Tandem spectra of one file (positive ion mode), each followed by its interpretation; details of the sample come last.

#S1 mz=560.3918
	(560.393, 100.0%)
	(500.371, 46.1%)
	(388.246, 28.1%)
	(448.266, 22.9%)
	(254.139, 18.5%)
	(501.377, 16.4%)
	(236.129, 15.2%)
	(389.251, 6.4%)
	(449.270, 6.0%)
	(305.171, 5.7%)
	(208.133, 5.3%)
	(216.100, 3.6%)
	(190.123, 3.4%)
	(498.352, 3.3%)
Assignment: C31H55NNaO6+; most likely C31H55NO6 as [M+Na]+. No structure assigned. Estimated probability 0.83. RT 9.2 min.
Peaks: 560.393: C31H55NNaO6+ precursor | 500.371: C29H51NNaO4+ loss of C2H4O2 | 448.266: C23H39NNaO6+ | 388.246: C21H35NNaO4+ | 305.171: C16H26NaO4+ | 254.139: C13H20NO4+ | 236.129: C13H18NO3+ | 216.100: C11H15NNaO2+ | 208.133: C12H18NO2+

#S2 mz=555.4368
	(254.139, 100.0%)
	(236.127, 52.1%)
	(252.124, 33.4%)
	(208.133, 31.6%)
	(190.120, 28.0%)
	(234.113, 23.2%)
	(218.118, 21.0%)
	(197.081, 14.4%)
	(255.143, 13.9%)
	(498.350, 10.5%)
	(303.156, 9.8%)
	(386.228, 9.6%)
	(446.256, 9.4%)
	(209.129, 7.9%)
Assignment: C31H59N2O6+; most likely C31H55NO6 as [M+NH4]+. No structure assigned. Another ion of the same compound would help confirm this. Estimated probability 0.78. RT 9.2 min.
Peaks: 303.156: C13H23N2O6+ | 254.139: C13H20NO4+ | 252.124: C13H18NO4+ | 236.127: C13H18NO3+ | 234.113: C13H16NO3+ | 218.118: C13H16NO2+ | 209.129: C11H17N2O2+ | 208.133: C12H18NO2+ | 197.081: C10H13O4+

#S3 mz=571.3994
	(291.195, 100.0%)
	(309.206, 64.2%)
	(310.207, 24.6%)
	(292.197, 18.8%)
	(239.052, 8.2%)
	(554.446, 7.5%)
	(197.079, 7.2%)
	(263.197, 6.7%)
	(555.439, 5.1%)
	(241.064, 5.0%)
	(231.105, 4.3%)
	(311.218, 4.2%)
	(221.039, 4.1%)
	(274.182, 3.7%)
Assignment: Tentative composition C35H55O6+. This scan alone may not settle the call. Estimated probability 0.86. RT 9.0 min.
Peaks: 309.206: C18H29O4+ | 291.195: C18H27O3+
Candidates for C35H54O6 [M+H]+, with the chance of each: CCCCCCCCCCCc1cc(O)cc(O)c1C(=O)OC(CCC)CCCCCCCc1cc(O)cc(O)c1, p=12% | something else, p=88%

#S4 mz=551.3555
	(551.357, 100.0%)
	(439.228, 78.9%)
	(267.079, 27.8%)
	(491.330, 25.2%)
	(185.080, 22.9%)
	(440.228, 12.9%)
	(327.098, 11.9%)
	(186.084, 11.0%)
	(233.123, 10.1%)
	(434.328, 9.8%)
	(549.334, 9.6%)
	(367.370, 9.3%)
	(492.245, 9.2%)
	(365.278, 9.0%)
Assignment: Tentative composition C29H52NaO8+. This scan alone may not settle the call. RT 8.9 min.

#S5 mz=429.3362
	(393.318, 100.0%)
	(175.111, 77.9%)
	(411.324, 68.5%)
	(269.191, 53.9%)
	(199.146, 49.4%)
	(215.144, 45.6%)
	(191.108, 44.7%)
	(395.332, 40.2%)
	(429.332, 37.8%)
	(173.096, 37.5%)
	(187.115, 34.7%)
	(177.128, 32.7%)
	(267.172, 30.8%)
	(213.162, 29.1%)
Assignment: Ion formula C28H45O3+; adduct and structure open. RT 8.9 min.

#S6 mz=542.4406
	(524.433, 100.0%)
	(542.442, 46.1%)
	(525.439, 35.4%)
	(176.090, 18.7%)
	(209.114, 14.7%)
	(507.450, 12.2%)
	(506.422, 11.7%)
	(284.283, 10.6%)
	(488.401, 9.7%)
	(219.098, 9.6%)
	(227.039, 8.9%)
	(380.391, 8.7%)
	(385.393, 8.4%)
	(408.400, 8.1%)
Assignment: Tentative composition C31H60NO6+. Estimated probability 0.60. RT 9.4 min.
Peaks: 542.442: C31H60NO6+ precursor | 524.433: C31H58NO5+ loss of H2O | 506.422: C31H56NO4+ loss of 2 H2O

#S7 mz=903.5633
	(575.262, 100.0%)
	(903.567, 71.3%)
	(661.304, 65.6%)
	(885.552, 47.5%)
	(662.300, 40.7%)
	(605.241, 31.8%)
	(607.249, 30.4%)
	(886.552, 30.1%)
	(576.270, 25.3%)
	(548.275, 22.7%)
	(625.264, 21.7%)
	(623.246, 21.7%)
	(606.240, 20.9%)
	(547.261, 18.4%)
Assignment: C55H75N4O7+; most likely C55H74N4O7 as [M+H]+. No structure assigned. Class: Tetrapyrroles and derivatives. This scan alone may not settle the call. Estimated probability 0.78. RT 9.4 min.
Peaks: 903.567: C55H75N4O7+ precursor | 885.552: C55H73N4O6+ loss of H2O | 662.300: C40H42N2O7+• | 661.304: C39H41N4O6+ | 625.264: C35H37N4O7+ | 605.241: C35H33N4O6+ | 576.270: C32H38N3O7+ | 548.275: C31H38N3O6+

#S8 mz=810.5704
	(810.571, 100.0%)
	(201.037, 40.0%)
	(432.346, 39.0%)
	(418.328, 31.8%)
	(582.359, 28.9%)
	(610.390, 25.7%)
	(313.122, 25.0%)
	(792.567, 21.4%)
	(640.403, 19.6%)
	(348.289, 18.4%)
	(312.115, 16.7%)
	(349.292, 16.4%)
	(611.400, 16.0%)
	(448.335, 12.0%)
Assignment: Tentative composition C43H81NNaO11+. Estimated probability 0.66. RT 9.2 min.
Peaks: 810.571: C43H81NNaO11+ precursor | 640.403: C32H59NNaO10+ | 610.390: C31H57NNaO9+ | 582.359: C29H53NNaO9+ | 418.328: C24H45NNaO3+ | 348.289: C22H38NO2+ | 313.122: C22H17O2+ | 201.037: C6H10NaO6+

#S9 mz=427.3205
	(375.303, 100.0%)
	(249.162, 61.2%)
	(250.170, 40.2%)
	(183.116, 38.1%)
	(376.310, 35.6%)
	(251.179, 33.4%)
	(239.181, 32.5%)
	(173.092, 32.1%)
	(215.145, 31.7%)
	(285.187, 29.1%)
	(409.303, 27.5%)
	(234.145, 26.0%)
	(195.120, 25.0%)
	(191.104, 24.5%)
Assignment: Tentative composition C28H43O3+. Some main peaks are unassigned, so the spectrum may be mixed. RT 8.7 min.

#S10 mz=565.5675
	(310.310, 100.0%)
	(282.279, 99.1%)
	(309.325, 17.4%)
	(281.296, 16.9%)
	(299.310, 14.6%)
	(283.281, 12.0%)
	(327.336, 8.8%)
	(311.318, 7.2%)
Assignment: Likely N-[2-(hexadecanoylamino)ethyl]octadecanamide, CCCCCCCCCCCCCCCCCC(=O)NCCNC(=O)CCCCCCCCCCCCCCC or a close isomer (C36H72N2O2, [M+H]+). Estimated probability 0.72. RT 9.5 min.
Peaks: 327.336: C20H43N2O+ | 310.310: C20H40NO+ | 309.325: C20H41N2+ | 282.279: C18H36NO+
Candidates for C36H72N2O2 [M+H]+, with the chance of each: N-[2-(hexadecanoylamino)ethyl]octadecanamide, CCCCCCCCCCCCCCCCCC(=O)NCCNC(=O)CCCCCCCCCCCCCCC, p=72% | something else, p=28%

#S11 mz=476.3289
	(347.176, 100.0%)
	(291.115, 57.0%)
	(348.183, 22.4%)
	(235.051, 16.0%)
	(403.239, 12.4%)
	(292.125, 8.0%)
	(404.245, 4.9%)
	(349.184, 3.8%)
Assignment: [M+NH4]+ of C28H43O3P; best candidate, uncertain: bis(2,4-ditert-butylphenyl) hydrogen phosphite, CC(C)(C)c1ccc(OP(O)Oc2ccc(C(C)(C)C)cc2C(C)(C)C)c(C(C)(C)C)c1. Class: Benzene and substituted derivatives. Estimated probability 0.56. RT 9.4 min.
Peaks: 403.239: C24H36O3P+ loss of C4H11N | 347.176: C20H28O3P+ | 291.115: C16H20O3P+ | 235.051: C12H12O3P+
Candidates for C28H43O3P [M+NH4]+, with the chance of each: bis(2,4-ditert-butylphenyl) hydrogen phosphite, CC(C)(C)c1ccc(OP(O)Oc2ccc(C(C)(C)C)cc2C(C)(C)C)c(C(C)(C)C)c1, p=56% | something else, p=44%

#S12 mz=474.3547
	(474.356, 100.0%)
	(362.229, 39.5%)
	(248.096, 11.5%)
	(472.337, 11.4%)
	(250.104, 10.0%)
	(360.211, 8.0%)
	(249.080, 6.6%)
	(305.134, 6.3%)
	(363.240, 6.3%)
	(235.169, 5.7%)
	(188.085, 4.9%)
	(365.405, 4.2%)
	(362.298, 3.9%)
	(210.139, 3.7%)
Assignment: Tentative composition C29H48NO4+. This scan alone may not settle the call. RT 9.3 min.

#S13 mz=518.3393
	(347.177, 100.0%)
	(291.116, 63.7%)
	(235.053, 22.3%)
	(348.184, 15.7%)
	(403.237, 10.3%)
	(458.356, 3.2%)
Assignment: C30H49NO4P+; most likely C30H45O4P as [M+NH4]+. No structure assigned. RT 9.4 min.

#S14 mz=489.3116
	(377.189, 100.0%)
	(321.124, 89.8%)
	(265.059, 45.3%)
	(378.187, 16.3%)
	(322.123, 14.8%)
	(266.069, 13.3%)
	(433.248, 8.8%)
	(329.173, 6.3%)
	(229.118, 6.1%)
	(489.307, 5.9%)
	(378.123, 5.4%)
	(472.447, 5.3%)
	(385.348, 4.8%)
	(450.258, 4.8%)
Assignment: Tentative composition C29H46O4P+. This scan alone may not settle the call. RT 8.8 min.

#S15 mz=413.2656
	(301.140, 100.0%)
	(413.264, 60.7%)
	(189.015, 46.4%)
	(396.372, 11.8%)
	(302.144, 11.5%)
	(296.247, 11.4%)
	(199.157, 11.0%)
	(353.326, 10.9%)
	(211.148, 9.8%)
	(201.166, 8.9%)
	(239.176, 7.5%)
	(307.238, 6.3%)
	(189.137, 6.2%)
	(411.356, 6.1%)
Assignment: [M+Na]+ of C24H38O4; a weak lead is Dioctyl Phthalate, CCCCCCCCOC(=O)c1ccccc1C(=O)OCCCCCCCC or something close to it. Class: Benzene and substituted derivatives. Estimated probability 0.56. RT 9.3 min.
Peaks: 413.264: C24H38NaO4+ precursor | 301.140: C16H22NaO4+ | 211.148: C16H19+ | 189.015: C8H6NaO4+
Candidates for C24H38O4 [M+Na]+, with the chance of each: Dioctyl Phthalate, CCCCCCCCOC(=O)c1ccccc1C(=O)OCCCCCCCC, p=56% | Diisooctyl phthalate, CC(C)CCCCCOC(=O)c1ccccc1C(=O)OCCCCCC(C)C, p=9% | CCCCCCC(C)OC(=O)c1ccccc1C(=O)OC(C)CCCCCC, p=4% | something else, p=31%

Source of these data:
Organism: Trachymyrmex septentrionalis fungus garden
MS platform: maXis
Study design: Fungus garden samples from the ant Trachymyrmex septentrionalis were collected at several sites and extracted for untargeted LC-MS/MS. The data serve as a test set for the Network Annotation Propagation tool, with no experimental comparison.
Method: C18 reversed phase, ESI, maXis Q-TOF
Material: fungus garden
Extract: dichloromethane/methanol
Project: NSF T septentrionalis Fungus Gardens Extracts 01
